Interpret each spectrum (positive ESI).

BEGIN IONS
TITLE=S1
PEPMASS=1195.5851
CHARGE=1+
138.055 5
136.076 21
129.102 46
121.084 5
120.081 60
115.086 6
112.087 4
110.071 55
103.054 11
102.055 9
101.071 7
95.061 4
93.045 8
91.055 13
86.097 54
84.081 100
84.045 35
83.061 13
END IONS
Fragments with one fitting formula: 120.081 C8H10N+, 115.086 C5H11N2O+, 110.071 C5H8N3+, 103.054 C8H7+, 102.055 C4H8NO2+, 101.071 C4H9N2O+, 93.045 C5H5N2+, 91.055 C7H7+, 86.097 C5H12N+, 84.081 C5H10N+, 84.045 C4H6NO+, 83.061 C4H7N2+. Often a marker: 120.081 (phenylalanine immonium), 110.071 (histidine immonium), 86.097 (leucine or isoleucine immonium); isomers are possible. RT 359 s.

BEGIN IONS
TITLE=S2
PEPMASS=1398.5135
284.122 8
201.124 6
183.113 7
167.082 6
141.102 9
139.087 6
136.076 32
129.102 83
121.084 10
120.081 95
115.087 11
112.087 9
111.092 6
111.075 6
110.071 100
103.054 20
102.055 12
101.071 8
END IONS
Fragments with one fitting formula: 139.087 C7H11N2O+, 120.081 C8H10N+, 115.087 C5H11N2O+, 112.087 C5H10N3+, 111.092 C6H11N2+, 110.071 C5H8N3+, 103.054 C8H7+, 102.055 C4H8NO2+, 101.071 C4H9N2O+. Often a marker: 120.081 (phenylalanine immonium), 110.071 (histidine immonium); isomers are possible. RT 364 s.

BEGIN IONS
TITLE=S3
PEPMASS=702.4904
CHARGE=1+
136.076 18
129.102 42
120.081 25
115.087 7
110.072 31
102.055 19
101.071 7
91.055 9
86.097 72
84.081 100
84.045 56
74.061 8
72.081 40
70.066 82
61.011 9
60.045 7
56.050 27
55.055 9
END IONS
Fragments with one fitting formula: 136.076 C8H10NO+, 120.081 C8H10N+, 115.087 C5H11N2O+, 110.072 C5H8N3+, 102.055 C4H8NO2+, 101.071 C4H9N2O+, 91.055 C7H7+, 86.097 C5H12N+, 84.081 C5H10N+, 84.045 C4H6NO+, 74.061 C3H8NO+, 72.081 C4H10N+, 70.066 C4H8N+, 60.045 C2H6NO+, 56.050 C3H6N+, 55.055 C4H7+. Often a marker: 136.076 (tyrosine immonium), 120.081 (phenylalanine immonium), 110.072 (histidine immonium); isomers are possible. RT 361 s.

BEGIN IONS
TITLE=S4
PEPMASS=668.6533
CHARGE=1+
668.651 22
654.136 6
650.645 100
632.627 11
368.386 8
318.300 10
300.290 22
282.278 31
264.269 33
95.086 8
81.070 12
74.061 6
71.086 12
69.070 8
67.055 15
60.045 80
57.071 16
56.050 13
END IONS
A weak lead: Cer 42:0;O3, C42H85NO4, [M+H]+. RT 311 s.
Annotated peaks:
  56.050 C3H6N+
  57.071 C4H9+
  60.045 C2H6NO+
  67.055 C5H7+
  69.070 C5H9+
  71.086 C5H11+
  74.061 C3H8NO+
  81.070 C6H9+
  95.086 C7H11+
  264.269 C18H34N+
  300.290 C18H38NO2+
  318.300 C18H40NO3+
  650.645 C42H84NO3+
  668.651 precursor

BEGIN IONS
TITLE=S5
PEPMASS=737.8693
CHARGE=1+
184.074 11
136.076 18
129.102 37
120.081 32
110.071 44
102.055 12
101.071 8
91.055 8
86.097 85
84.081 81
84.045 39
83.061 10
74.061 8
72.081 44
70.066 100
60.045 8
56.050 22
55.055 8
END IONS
Fragments with one fitting formula: 120.081 C8H10N+, 110.071 C5H8N3+, 102.055 C4H8NO2+, 101.071 C4H9N2O+, 91.055 C7H7+, 86.097 C5H12N+, 84.081 C5H10N+, 84.045 C4H6NO+, 83.061 C4H7N2+, 74.061 C3H8NO+, 72.081 C4H10N+, 70.066 C4H8N+, 60.045 C2H6NO+, 56.050 C3H6N+, 55.055 C4H7+. Often a marker: 120.081 (phenylalanine immonium), 110.071 (histidine immonium), 84.081 (lysine or pipecolate immonium); isomers are possible. RT 350 s.

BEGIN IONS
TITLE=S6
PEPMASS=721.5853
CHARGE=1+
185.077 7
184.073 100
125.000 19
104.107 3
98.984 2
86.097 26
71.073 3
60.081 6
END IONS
Formula candidates: C39H82N2O7P+, score 0.32. Fragments with one fitting formula: 86.097 C5H12N+, 60.081 C3H10N+. RT 234 s.

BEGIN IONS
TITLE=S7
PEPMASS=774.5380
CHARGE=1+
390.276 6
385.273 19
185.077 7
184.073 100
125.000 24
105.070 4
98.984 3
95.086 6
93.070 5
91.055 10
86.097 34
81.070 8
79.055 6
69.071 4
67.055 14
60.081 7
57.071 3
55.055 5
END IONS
Ion formula probably C45H77NO7P+. This ion alone may not settle the call. RT 237 s.
Annotated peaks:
  55.055 C4H7+
  60.081 C3H10N+
  67.055 C5H7+
  79.055 C6H7+
  81.070 C6H9+
  86.097 C5H12N+
  91.055 C7H7+
  93.070 C7H9+
  95.086 C7H11+
  125.000 C2H6O4P+
  184.073 C5H15NO4P+
  390.276 C20H41NO4P+

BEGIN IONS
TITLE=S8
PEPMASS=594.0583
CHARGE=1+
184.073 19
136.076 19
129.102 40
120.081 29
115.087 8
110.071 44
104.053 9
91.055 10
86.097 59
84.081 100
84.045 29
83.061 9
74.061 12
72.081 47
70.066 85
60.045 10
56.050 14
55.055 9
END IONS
Fragments with one fitting formula: 120.081 C8H10N+, 115.087 C5H11N2O+, 110.071 C5H8N3+, 91.055 C7H7+, 86.097 C5H12N+, 84.081 C5H10N+, 84.045 C4H6NO+, 83.061 C4H7N2+, 74.061 C3H8NO+, 72.081 C4H10N+, 70.066 C4H8N+, 60.045 C2H6NO+, 56.050 C3H6N+, 55.055 C4H7+. Often a marker: 120.081 (phenylalanine immonium), 110.071 (histidine immonium), 84.081 (lysine or pipecolate immonium); isomers are possible. RT 353 s.

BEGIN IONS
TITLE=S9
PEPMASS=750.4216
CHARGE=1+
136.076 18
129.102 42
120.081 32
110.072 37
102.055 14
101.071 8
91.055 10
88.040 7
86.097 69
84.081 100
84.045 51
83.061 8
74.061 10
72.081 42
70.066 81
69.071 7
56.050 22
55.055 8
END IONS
Fragments with one fitting formula: 136.076 C8H10NO+, 120.081 C8H10N+, 110.072 C5H8N3+, 102.055 C4H8NO2+, 101.071 C4H9N2O+, 91.055 C7H7+, 88.040 C3H6NO2+, 86.097 C5H12N+, 84.081 C5H10N+, 84.045 C4H6NO+, 83.061 C4H7N2+, 74.061 C3H8NO+, 72.081 C4H10N+, 70.066 C4H8N+, 69.071 C5H9+, 56.050 C3H6N+, 55.055 C4H7+. Often a marker: 136.076 (tyrosine immonium), 120.081 (phenylalanine immonium), 110.072 (histidine immonium); isomers are possible. RT 354 s.

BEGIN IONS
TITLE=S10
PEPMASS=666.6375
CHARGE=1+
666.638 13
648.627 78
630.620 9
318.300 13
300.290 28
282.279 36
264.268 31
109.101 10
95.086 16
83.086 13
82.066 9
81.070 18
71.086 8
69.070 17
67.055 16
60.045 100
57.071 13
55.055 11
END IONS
A weak lead: Cer 42:1;O3, C42H83NO4, [M+H]+. RT 285 s.
Annotated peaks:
  55.055 C4H7+
  57.071 C4H9+
  60.045 C2H6NO+
  67.055 C5H7+
  69.070 C5H9+
  71.086 C5H11+
  81.070 C6H9+
  82.066 C5H8N+
  83.086 C6H11+
  95.086 C7H11+
  109.101 C8H13+
  264.268 C18H34N+
  282.279 C18H36NO+
  300.290 C18H38NO2+
  318.300 C18H40NO3+
  630.620 C42H80NO2+
  648.627 C42H82NO3+
  666.638 precursor

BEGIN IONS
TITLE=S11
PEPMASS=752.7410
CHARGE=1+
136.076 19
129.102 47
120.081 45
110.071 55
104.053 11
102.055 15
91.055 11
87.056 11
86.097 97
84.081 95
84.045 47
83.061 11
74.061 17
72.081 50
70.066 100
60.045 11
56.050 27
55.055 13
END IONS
Fragments with one fitting formula: 120.081 C8H10N+, 110.071 C5H8N3+, 102.055 C4H8NO2+, 91.055 C7H7+, 87.056 C3H7N2O+, 86.097 C5H12N+, 84.081 C5H10N+, 84.045 C4H6NO+, 83.061 C4H7N2+, 74.061 C3H8NO+, 72.081 C4H10N+, 70.066 C4H8N+, 60.045 C2H6NO+, 56.050 C3H6N+, 55.055 C4H7+. Often a marker: 120.081 (phenylalanine immonium), 110.071 (histidine immonium), 84.081 (lysine or pipecolate immonium); isomers are possible. RT 347 s.

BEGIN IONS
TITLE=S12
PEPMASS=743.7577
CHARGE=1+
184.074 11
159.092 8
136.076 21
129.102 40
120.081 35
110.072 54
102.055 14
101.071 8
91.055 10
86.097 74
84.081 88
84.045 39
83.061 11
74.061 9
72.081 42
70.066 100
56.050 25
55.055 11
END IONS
Fragments with one fitting formula: 159.092 C10H11N2+, 120.081 C8H10N+, 110.072 C5H8N3+, 102.055 C4H8NO2+, 101.071 C4H9N2O+, 91.055 C7H7+, 86.097 C5H12N+, 84.081 C5H10N+, 84.045 C4H6NO+, 83.061 C4H7N2+, 74.061 C3H8NO+, 72.081 C4H10N+, 70.066 C4H8N+, 56.050 C3H6N+, 55.055 C4H7+. Often a marker: 120.081 (phenylalanine immonium), 110.072 (histidine immonium), 84.081 (lysine or pipecolate immonium); isomers are possible. RT 349 s.

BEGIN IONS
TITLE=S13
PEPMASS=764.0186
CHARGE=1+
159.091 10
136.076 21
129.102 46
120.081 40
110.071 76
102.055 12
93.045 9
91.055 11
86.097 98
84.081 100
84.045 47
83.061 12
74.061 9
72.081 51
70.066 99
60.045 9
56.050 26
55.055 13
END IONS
Fragments with one fitting formula: 159.091 C10H11N2+, 120.081 C8H10N+, 110.071 C5H8N3+, 102.055 C4H8NO2+, 93.045 C5H5N2+, 91.055 C7H7+, 86.097 C5H12N+, 84.081 C5H10N+, 84.045 C4H6NO+, 83.061 C4H7N2+, 74.061 C3H8NO+, 72.081 C4H10N+, 70.066 C4H8N+, 60.045 C2H6NO+, 56.050 C3H6N+, 55.055 C4H7+. Often a marker: 120.081 (phenylalanine immonium), 110.071 (histidine immonium), 84.081 (lysine or pipecolate immonium); isomers are possible. RT 353 s.

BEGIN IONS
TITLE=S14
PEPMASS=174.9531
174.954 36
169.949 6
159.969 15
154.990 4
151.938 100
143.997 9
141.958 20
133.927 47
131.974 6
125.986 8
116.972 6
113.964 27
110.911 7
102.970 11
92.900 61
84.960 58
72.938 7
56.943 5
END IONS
Reads as inorganic or metal-containing ion. RT 359 s.

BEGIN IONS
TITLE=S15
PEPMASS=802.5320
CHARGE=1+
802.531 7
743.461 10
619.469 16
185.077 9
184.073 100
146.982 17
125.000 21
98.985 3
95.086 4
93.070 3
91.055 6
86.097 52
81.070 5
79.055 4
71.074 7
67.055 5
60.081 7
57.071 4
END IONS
Ion formula probably C44H78NNaO8P+. Class: Glycerophospholipids. RT 225 s.
Annotated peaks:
  60.081 C3H10N+
  67.055 C5H7+
  81.070 C6H9+
  86.097 C5H12N+
  91.055 C7H7+
  95.086 C7H11+
  146.982 C2H5NaO4P+
  743.461 C41H69NaO8P+
  802.531 precursor

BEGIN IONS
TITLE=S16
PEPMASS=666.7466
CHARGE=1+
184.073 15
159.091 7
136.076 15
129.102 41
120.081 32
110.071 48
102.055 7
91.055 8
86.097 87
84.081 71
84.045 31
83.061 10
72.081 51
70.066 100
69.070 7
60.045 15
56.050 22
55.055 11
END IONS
Fragments with one fitting formula: 159.091 C10H11N2+, 136.076 C8H10NO+, 120.081 C8H10N+, 110.071 C5H8N3+, 102.055 C4H8NO2+, 91.055 C7H7+, 86.097 C5H12N+, 84.081 C5H10N+, 84.045 C4H6NO+, 83.061 C4H7N2+, 72.081 C4H10N+, 70.066 C4H8N+, 69.070 C5H9+, 60.045 C2H6NO+, 56.050 C3H6N+, 55.055 C4H7+. Often a marker: 120.081 (phenylalanine immonium), 110.071 (histidine immonium), 84.081 (lysine or pipecolate immonium); isomers are possible. RT 348 s.

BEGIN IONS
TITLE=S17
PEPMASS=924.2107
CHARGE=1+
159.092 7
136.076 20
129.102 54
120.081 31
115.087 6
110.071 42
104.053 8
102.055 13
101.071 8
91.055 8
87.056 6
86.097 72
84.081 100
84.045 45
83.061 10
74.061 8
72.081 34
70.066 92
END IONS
Fragments with one fitting formula: 159.092 C10H11N2+, 120.081 C8H10N+, 115.087 C5H11N2O+, 110.071 C5H8N3+, 102.055 C4H8NO2+, 101.071 C4H9N2O+, 91.055 C7H7+, 87.056 C3H7N2O+, 86.097 C5H12N+, 84.081 C5H10N+, 84.045 C4H6NO+, 83.061 C4H7N2+, 74.061 C3H8NO+, 72.081 C4H10N+, 70.066 C4H8N+. Often a marker: 120.081 (phenylalanine immonium), 110.071 (histidine immonium), 86.097 (leucine or isoleucine immonium); isomers are possible. RT 363 s.

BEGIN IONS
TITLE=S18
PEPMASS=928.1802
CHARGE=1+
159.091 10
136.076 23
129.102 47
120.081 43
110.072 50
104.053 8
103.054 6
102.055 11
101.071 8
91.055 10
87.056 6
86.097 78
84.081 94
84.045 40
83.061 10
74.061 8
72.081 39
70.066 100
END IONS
Fragments with one fitting formula: 120.081 C8H10N+, 110.072 C5H8N3+, 103.054 C8H7+, 102.055 C4H8NO2+, 101.071 C4H9N2O+, 91.055 C7H7+, 87.056 C3H7N2O+, 86.097 C5H12N+, 84.081 C5H10N+, 84.045 C4H6NO+, 83.061 C4H7N2+, 74.061 C3H8NO+, 72.081 C4H10N+, 70.066 C4H8N+. Often a marker: 120.081 (phenylalanine immonium), 110.072 (histidine immonium), 86.097 (leucine or isoleucine immonium); isomers are possible. RT 356 s.

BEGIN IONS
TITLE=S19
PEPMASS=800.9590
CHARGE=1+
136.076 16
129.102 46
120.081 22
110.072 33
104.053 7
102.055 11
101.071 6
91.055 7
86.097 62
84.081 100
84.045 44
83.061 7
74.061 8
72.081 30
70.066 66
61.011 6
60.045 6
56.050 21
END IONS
Fragments with one fitting formula: 120.081 C8H10N+, 110.072 C5H8N3+, 102.055 C4H8NO2+, 101.071 C4H9N2O+, 91.055 C7H7+, 86.097 C5H12N+, 84.081 C5H10N+, 84.045 C4H6NO+, 83.061 C4H7N2+, 74.061 C3H8NO+, 72.081 C4H10N+, 70.066 C4H8N+, 60.045 C2H6NO+, 56.050 C3H6N+. Often a marker: 120.081 (phenylalanine immonium), 110.072 (histidine immonium), 86.097 (leucine or isoleucine immonium); isomers are possible. RT 364 s.

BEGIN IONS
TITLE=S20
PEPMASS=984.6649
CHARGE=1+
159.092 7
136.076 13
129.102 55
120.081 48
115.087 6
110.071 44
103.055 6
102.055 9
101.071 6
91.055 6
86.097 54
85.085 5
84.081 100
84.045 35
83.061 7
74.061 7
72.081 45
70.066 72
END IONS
Fragments with one fitting formula: 159.092 C10H11N2+, 120.081 C8H10N+, 115.087 C5H11N2O+, 110.071 C5H8N3+, 103.055 C8H7+, 102.055 C4H8NO2+, 101.071 C4H9N2O+, 91.055 C7H7+, 86.097 C5H12N+, 84.081 C5H10N+, 84.045 C4H6NO+, 83.061 C4H7N2+, 74.061 C3H8NO+, 72.081 C4H10N+, 70.066 C4H8N+. Often a marker: 120.081 (phenylalanine immonium), 110.071 (histidine immonium), 86.097 (leucine or isoleucine immonium); isomers are possible. RT 363 s.

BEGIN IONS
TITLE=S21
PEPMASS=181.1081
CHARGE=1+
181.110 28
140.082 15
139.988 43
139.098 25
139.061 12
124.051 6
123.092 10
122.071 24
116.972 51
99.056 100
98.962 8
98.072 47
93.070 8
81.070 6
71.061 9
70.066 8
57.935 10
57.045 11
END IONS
Ion formula probably C8H13N4O+. RT 313 s.
Annotated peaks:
  57.045 C2H5N2+
  70.066 C4H8N+
  71.061 C3H7N2+
  81.070 C6H9+
  98.072 C4H8N3+
  99.056 C4H7N2O+
  122.071 C6H8N3+
  123.092 C7H11N2+
  124.051 C5H6N3O+
  139.061 C5H7N4O+
  139.098 C6H11N4+
  140.082 C6H10N3O+
  181.110 precursor

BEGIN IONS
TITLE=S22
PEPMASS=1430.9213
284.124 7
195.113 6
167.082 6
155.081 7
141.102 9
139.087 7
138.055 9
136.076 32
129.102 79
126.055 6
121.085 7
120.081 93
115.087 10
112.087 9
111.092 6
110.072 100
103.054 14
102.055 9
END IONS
Fragments with one fitting formula: 139.087 C7H11N2O+, 138.055 C7H8NO2+, 126.055 C6H8NO2+, 120.081 C8H10N+, 115.087 C5H11N2O+, 112.087 C5H10N3+, 111.092 C6H11N2+, 110.072 C5H8N3+, 103.054 C8H7+, 102.055 C4H8NO2+. Often a marker: 120.081 (phenylalanine immonium), 110.072 (histidine immonium); isomers are possible. RT 359 s.

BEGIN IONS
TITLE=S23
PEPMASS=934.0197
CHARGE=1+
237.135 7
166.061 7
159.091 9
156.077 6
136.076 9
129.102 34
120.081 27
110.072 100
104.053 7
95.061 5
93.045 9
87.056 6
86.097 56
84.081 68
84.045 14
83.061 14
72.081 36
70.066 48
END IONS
Fragments with one fitting formula: 159.091 C10H11N2+, 156.077 C6H10N3O2+, 120.081 C8H10N+, 110.072 C5H8N3+, 95.061 C5H7N2+, 93.045 C5H5N2+, 87.056 C3H7N2O+, 86.097 C5H12N+, 84.081 C5H10N+, 84.045 C4H6NO+, 83.061 C4H7N2+, 72.081 C4H10N+, 70.066 C4H8N+. Often a marker: 120.081 (phenylalanine immonium), 110.072 (histidine immonium), 86.097 (leucine or isoleucine immonium); isomers are possible. RT 346 s.

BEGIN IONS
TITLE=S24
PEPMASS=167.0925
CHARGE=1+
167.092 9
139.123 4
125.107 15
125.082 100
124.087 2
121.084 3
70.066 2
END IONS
C7H11N4O+; most likely C7H10N4O as [M+H]+. No structure assigned. RT 329 s.
Annotated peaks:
  125.082 C5H9N4+
  167.092 precursor
Ranked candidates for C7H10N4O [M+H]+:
  CC(=O)Nc1nc(C)nc(C)n1 (in silico): 0.07
  CC(=O)Nc1nnc(C)c(C)n1 (in silico): 0.05
  none of these: 0.88

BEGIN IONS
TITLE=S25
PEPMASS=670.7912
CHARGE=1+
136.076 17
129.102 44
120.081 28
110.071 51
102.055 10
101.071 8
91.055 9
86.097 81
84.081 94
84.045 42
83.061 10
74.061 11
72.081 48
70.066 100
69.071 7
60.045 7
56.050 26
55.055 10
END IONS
Fragments with one fitting formula: 120.081 C8H10N+, 110.071 C5H8N3+, 102.055 C4H8NO2+, 101.071 C4H9N2O+, 91.055 C7H7+, 86.097 C5H12N+, 84.081 C5H10N+, 84.045 C4H6NO+, 83.061 C4H7N2+, 74.061 C3H8NO+, 72.081 C4H10N+, 70.066 C4H8N+, 69.071 C5H9+, 60.045 C2H6NO+, 56.050 C3H6N+, 55.055 C4H7+. Often a marker: 120.081 (phenylalanine immonium), 110.071 (histidine immonium), 84.081 (lysine or pipecolate immonium); isomers are possible. RT 352 s.

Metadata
Species: Golden Syrian hamster
Acquired on: Q Exactive Plus
Treatment: no antibiotics
Method: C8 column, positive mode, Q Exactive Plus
Health: infected with Leishmania donovani
Material: gut
Title: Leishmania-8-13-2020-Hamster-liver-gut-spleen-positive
